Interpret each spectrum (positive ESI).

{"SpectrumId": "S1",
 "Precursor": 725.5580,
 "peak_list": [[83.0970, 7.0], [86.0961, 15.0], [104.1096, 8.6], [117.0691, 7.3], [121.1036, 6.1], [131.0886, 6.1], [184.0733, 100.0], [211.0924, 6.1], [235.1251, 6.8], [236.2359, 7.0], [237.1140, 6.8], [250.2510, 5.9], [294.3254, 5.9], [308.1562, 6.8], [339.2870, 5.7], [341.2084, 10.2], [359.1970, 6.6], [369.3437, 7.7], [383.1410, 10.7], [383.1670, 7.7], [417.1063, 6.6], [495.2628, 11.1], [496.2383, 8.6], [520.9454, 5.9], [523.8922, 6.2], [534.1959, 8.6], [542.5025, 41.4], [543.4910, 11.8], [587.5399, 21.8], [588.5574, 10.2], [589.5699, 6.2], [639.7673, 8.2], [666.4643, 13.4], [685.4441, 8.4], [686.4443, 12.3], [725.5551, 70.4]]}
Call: Probably SM 36:4;O2, C41H77N2O6P, as [M+H]+. (p = 0.75). tR 13.1 min.
Peaks: m/z 86.0961 C5H12N+ | m/z 117.0691 C9H9+ | m/z 184.0733 C5H15NO4P+ | m/z 236.2359 C16H30N+ | m/z 250.2510 C17H32N+ | m/z 339.2870 C21H39O3+ | m/z 341.2084 C15H34O6P+ | m/z 725.5551 precursor

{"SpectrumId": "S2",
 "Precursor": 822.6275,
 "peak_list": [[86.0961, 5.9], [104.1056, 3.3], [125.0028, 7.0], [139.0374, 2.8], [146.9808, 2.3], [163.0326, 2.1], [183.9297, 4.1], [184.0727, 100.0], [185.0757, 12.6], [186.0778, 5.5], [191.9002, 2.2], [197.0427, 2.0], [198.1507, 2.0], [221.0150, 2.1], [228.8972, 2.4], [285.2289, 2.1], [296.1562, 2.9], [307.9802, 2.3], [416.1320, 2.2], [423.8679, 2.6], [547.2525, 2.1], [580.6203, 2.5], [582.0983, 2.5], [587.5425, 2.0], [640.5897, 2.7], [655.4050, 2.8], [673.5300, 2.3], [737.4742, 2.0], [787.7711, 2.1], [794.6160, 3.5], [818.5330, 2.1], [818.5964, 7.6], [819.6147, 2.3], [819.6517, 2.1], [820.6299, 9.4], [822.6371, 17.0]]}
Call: Probably PC O-40:6, C48H86NO7P, as [M+H]+. The selected precursor is its M+2 isotope peak. (p = 0.71). tR 13.4 min.

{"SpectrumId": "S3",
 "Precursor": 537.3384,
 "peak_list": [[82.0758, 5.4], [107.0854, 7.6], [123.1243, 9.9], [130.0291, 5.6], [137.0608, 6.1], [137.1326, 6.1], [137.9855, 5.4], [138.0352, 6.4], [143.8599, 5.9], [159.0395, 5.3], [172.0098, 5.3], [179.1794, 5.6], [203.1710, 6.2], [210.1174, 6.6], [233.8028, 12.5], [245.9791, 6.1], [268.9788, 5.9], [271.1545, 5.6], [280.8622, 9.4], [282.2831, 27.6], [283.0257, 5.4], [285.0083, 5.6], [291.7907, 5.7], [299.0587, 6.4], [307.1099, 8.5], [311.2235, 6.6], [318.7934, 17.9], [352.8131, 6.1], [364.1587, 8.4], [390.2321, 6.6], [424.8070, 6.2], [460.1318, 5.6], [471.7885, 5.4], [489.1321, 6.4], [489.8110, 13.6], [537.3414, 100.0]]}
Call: Low-mass fragments fit 137.1326 C10H17+, 107.0854 C8H11+. tR 13.7 min.

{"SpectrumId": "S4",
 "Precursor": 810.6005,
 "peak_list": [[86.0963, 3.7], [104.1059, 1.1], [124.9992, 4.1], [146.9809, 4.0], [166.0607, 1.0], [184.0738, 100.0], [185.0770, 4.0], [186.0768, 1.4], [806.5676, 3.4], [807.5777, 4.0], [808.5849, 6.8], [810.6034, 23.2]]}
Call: Ion formula C46H85NO8P+; adduct and structure open. This scan alone may not settle the call. tR 13.8 min.

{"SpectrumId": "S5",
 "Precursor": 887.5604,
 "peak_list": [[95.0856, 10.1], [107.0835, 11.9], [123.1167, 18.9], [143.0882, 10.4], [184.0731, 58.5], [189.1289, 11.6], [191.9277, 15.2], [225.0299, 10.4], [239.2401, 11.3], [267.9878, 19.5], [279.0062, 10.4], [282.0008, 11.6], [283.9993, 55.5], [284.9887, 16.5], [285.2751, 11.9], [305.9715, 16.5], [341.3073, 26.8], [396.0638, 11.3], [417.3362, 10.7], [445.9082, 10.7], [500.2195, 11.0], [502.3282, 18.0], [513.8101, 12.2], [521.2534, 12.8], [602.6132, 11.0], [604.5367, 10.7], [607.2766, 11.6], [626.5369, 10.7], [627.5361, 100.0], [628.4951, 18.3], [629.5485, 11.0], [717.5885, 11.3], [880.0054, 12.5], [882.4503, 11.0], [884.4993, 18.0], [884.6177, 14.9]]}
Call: Low-mass fragments fit 123.1167 C9H15+, 95.0856 C7H11+. tR 11.4 min.

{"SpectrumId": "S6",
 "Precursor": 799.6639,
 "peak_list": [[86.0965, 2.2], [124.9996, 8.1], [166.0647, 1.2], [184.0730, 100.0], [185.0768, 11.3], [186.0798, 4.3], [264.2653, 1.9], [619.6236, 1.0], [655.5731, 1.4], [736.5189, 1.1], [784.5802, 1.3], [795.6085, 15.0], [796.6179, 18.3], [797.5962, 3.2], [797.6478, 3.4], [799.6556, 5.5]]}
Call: Probably SM 41:2;O2, C46H91N2O6P, as [M+H]+. (p = 0.74). tR 13.2 min.
Peaks: m/z 124.9996 C2H6O4P+ | m/z 184.0730 C5H15NO4P+

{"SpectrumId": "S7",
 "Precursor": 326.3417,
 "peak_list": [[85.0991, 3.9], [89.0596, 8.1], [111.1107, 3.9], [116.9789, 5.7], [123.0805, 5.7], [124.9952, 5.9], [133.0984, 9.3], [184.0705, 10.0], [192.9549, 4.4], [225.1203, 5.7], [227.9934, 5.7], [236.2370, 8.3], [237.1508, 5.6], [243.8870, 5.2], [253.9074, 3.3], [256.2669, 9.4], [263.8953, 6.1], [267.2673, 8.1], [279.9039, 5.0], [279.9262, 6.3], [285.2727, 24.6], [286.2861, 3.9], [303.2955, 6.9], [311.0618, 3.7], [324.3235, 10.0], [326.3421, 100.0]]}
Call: Mass differences fit C3H9N to 267.2673. Low-mass fragments fit 123.0805 C8H11O+, 89.0596 C4H9O2+. Commonly read as 89.0596 (polyethylene glycol unit), though other structures fit. tR 11.1 min.

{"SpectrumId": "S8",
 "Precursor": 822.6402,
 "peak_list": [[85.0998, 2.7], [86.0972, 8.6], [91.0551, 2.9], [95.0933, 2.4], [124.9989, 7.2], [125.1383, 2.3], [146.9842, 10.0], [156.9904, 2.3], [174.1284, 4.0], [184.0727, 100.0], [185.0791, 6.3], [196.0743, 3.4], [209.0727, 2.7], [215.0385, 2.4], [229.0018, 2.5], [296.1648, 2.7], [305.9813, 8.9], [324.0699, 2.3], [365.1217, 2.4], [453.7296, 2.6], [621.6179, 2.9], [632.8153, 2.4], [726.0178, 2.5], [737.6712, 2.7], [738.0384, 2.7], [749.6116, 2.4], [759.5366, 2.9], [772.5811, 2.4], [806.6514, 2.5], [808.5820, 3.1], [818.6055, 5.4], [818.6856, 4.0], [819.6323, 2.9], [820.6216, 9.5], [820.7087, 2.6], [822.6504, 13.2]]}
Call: Probably PC O-40:5, C48H88NO7P, as [M+H]+. (p = 0.75). tR 13.4 min.
Peaks: m/z 124.9989 C2H6O4P+ | m/z 146.9842 C4H4O4P+ | m/z 184.0727 C5H15NO4P+

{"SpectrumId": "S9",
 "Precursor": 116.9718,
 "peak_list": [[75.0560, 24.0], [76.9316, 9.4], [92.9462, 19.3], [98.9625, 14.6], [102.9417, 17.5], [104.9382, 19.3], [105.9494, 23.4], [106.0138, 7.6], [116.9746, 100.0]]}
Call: Likely inorganic or metal-containing ion. (p = 0.65). tR 13.5 min.

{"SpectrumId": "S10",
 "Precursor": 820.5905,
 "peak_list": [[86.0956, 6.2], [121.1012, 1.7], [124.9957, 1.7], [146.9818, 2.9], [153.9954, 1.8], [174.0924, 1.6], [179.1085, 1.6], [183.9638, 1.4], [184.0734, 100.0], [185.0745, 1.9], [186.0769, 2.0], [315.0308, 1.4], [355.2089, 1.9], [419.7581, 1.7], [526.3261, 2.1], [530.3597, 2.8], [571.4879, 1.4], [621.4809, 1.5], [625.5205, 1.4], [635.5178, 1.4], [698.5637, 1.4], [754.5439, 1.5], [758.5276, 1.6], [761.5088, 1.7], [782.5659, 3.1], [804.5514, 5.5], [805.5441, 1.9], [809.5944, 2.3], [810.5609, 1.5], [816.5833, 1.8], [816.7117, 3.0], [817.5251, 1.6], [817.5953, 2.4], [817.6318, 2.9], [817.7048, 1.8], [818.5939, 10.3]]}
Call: Likely formula C47H82NO8P ([M+H]+, ion C47H83NO8P+). Class: Glycerophospholipids. (p = 0.89). tR 10.9 min.
Peaks: m/z 86.0956 C5H12N+ | m/z 184.0734 C5H15NO4P+ | m/z 804.5514 C46H79NO8P+ loss of CH4

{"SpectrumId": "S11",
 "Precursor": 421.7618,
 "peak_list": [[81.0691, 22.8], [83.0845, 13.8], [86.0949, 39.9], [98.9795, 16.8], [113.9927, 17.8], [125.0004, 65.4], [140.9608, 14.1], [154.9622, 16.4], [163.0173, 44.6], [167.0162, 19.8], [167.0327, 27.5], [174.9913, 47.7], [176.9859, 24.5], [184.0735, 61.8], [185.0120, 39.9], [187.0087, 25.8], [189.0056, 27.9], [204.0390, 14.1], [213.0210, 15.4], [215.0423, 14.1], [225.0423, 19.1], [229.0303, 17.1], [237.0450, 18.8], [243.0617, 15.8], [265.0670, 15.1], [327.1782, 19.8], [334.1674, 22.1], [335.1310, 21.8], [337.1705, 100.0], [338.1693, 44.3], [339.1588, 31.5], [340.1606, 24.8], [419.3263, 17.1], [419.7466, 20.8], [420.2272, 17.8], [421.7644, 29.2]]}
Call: Low-mass fragments fit 83.0845 C6H11+, 81.0691 C6H9+. tR 11.8 min.

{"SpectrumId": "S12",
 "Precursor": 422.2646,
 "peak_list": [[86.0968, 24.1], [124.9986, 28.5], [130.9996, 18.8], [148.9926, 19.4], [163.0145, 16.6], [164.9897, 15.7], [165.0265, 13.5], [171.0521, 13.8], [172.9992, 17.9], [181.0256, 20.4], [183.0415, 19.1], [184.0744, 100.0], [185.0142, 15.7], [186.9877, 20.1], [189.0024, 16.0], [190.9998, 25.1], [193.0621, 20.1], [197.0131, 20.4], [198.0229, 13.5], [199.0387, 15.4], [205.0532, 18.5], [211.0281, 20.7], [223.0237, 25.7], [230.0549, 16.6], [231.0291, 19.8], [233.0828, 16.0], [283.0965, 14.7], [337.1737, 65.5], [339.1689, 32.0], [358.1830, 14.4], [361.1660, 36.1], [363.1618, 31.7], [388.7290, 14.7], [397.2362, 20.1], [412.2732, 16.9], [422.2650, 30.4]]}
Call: Tentative composition C20H41NO6P+. This scan alone may not settle the call. tR 10.9 min.

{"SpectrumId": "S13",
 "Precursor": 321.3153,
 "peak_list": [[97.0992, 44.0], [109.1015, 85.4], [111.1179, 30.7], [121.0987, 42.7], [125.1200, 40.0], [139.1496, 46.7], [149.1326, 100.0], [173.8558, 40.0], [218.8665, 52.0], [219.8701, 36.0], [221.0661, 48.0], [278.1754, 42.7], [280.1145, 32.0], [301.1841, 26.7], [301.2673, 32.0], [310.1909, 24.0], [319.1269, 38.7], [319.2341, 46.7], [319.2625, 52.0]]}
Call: Low-mass fragments fit 149.1326 C11H17+, 109.1015 C8H13+. tR 11.4 min.

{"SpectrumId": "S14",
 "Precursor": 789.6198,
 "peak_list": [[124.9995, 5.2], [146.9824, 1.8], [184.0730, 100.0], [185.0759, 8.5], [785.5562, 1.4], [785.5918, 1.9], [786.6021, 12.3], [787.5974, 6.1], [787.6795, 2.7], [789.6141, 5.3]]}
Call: Probably PC 36:1, C44H86NO8P, as [M+H]+. The selected precursor is its M+1 isotope peak. (p = 0.78). tR 14.1 min.

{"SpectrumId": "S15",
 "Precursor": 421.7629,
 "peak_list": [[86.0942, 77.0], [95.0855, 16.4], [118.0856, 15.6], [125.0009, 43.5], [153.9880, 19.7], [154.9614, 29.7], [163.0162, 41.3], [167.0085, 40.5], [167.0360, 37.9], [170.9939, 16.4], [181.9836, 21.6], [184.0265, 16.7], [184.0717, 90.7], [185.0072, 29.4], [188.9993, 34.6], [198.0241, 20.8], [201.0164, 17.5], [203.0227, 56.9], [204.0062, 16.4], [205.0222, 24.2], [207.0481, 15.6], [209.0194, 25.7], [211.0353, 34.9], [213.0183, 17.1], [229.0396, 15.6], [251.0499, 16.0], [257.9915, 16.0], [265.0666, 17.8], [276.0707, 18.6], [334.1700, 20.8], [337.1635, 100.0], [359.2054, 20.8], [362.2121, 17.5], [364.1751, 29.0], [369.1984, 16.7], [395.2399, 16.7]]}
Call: Low-mass fragments fit 118.0856 C5H12NO2+, 95.0855 C7H11+. tR 11.0 min.

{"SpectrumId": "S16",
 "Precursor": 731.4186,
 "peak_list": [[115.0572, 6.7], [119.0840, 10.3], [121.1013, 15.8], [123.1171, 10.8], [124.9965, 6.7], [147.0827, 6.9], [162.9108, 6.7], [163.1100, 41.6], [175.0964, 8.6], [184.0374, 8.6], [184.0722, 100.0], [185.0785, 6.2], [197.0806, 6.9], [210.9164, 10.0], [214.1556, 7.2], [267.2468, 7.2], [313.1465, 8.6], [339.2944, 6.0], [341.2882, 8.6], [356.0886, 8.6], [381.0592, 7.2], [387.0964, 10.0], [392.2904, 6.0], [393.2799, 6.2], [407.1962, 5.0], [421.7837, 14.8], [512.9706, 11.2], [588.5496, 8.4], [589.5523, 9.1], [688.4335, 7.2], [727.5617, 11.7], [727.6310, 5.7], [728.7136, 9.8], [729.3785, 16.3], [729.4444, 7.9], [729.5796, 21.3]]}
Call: Low-mass fragments fit 123.1171 C9H15+, 121.1013 C9H13+. tR 13.8 min.

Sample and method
Mass spectrometer: maXis 4G
Sample: run type: blank
Dataset: Nobel twin study blood plasma
Keywords: blood, serum, twins, NAFLD, Cirrhosis
